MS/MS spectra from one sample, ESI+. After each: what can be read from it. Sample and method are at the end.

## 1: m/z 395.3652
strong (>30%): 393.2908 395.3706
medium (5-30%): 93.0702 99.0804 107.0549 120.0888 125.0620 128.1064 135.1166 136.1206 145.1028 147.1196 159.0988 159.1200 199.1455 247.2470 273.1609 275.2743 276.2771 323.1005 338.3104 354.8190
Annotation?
Tentative composition C29H47+. This scan alone may not settle the call. Elutes at 691 s.

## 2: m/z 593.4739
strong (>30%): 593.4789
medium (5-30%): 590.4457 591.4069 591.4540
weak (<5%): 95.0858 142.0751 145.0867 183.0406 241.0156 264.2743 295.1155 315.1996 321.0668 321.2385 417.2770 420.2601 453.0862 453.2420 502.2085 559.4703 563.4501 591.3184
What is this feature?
Tentative composition C36H65O6+. This scan alone may not settle the call. Elutes at 687 s.

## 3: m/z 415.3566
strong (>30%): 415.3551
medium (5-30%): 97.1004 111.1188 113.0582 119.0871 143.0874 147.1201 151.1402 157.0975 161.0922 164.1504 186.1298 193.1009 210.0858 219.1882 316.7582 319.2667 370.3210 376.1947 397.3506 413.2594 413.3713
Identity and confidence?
Tentative composition C28H47O2+. Elutes at 681 s.

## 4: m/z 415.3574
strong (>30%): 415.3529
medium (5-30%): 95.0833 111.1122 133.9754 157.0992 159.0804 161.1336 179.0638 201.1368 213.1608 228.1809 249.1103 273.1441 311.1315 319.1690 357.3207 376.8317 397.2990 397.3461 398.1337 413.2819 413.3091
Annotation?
Tentative composition C28H47O2+. This scan alone may not settle the call. Some main peaks are unassigned, so the spectrum may be mixed. Elutes at 685 s.

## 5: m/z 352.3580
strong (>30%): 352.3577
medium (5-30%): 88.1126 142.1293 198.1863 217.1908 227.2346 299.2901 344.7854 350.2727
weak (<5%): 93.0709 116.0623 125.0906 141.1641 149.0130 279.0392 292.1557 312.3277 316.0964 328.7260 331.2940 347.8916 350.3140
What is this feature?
Tentative composition C23H46NO+. This scan alone may not settle the call. Elutes at 684 s.

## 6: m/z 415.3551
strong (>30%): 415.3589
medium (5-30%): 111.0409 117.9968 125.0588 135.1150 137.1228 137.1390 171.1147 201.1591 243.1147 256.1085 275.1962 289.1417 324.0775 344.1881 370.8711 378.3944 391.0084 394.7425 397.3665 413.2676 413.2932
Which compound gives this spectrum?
Tentative composition C28H47O2+. This scan alone may not settle the call. Elutes at 683 s.

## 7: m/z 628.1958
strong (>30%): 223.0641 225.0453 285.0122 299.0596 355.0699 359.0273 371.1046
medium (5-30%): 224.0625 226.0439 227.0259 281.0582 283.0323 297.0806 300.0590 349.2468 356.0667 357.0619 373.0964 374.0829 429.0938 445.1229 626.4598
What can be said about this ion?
Reads as siloxane background ion. Elutes at 681 s.

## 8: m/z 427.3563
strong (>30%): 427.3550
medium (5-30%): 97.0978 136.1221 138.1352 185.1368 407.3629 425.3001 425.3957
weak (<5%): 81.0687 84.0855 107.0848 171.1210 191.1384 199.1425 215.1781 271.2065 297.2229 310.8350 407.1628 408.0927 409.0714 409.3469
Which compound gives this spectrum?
Tentative composition C29H47O2+. This scan alone may not settle the call. Elutes at 691 s.

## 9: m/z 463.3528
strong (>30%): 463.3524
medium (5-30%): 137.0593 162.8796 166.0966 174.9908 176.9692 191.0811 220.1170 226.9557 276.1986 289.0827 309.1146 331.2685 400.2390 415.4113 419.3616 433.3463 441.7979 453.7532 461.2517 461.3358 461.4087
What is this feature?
Losses from the precursor: CO2 to 419.3616. Elutes at 687 s.

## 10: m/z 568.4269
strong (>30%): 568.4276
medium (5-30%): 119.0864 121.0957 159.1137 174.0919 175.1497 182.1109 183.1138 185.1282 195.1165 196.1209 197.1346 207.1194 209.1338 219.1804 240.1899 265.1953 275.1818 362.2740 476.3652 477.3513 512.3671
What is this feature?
Losses from the precursor: C4H8 to 512.3671. Small ions: 121.0957 C4H13N2O2+. Elutes at 690 s.

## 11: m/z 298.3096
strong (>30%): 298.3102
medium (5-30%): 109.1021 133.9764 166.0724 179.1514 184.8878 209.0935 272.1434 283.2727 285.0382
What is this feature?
Tentative composition C19H40NO+. This scan alone may not settle the call. Elutes at 677 s.

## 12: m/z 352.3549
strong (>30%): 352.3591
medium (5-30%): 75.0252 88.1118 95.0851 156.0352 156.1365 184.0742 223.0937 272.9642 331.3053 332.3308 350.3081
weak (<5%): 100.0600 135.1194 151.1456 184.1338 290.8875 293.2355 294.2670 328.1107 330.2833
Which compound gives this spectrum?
Tentative composition C23H46NO+. This scan alone may not settle the call. Elutes at 681 s.

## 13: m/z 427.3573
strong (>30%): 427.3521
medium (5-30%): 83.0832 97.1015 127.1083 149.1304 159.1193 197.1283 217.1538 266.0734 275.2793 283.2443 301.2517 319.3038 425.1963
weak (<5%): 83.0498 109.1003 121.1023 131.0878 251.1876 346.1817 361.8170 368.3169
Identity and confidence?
Tentative composition C29H47O2+. Elutes at 693 s.

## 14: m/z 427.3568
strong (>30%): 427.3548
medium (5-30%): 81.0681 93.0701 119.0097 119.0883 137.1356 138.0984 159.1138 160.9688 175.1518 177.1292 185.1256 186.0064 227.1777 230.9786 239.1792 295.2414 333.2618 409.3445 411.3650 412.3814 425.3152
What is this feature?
Tentative composition C29H47O2+. Elutes at 694 s.

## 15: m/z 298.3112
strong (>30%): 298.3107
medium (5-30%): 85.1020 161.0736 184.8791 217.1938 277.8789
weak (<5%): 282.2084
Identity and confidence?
Tentative composition C19H40NO+. Elutes at 676 s.

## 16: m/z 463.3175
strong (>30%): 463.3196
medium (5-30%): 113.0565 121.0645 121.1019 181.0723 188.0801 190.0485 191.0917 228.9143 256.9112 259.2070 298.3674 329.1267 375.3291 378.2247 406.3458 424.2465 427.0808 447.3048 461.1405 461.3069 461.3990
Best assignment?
The ion is C29H44NaO3+. Another ion of the same compound would help confirm this. Elutes at 680 s.

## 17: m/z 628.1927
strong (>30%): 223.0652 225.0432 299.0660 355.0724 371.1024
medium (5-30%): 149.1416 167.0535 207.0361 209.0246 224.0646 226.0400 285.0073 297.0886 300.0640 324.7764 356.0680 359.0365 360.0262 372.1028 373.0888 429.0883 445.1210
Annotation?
Reads as siloxane background ion. Elutes at 680 s.

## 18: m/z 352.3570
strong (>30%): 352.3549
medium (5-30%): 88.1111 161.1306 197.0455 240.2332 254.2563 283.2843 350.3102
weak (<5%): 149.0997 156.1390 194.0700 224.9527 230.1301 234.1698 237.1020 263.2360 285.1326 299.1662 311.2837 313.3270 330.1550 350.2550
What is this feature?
Tentative composition C23H46NO+. This scan alone may not settle the call. Elutes at 682 s.

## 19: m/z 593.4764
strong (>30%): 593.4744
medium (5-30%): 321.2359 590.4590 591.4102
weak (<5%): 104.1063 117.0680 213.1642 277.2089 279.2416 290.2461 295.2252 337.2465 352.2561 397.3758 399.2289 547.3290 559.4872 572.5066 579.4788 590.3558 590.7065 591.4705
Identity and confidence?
Tentative composition C36H65O6+. This scan alone may not settle the call. Elutes at 684 s.

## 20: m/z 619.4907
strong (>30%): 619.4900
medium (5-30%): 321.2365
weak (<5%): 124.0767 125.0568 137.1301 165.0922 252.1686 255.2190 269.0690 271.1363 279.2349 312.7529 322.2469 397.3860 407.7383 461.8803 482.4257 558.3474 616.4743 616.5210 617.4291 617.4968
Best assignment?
Tentative composition C38H67O6+. This scan alone may not settle the call. Elutes at 693 s.

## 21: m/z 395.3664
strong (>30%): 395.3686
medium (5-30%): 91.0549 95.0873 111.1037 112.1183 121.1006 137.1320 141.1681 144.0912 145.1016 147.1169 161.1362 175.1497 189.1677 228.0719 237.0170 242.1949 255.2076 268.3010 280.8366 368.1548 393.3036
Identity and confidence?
Tentative composition C29H47+. This scan alone may not settle the call. Elutes at 688 s.

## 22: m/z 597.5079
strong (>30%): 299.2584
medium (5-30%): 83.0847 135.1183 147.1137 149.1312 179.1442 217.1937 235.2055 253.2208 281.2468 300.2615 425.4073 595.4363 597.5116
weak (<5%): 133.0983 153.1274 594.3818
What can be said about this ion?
Tentative composition C36H69O6+. Elutes at 697 s.
Assigned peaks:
- 83.0847 C6H11+
- 135.1183 C10H15+
- 149.1312 C11H17+
- 153.1274 C10H17O+
- 179.1442 C12H19O+
- 217.1937 C16H25+
- 235.2055 C16H27O+
- 281.2468 C18H33O2+
- 299.2584 C18H35O3+
- 597.5116 precursor

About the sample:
Species: Mus musculus
MS platform: maXis
Preparation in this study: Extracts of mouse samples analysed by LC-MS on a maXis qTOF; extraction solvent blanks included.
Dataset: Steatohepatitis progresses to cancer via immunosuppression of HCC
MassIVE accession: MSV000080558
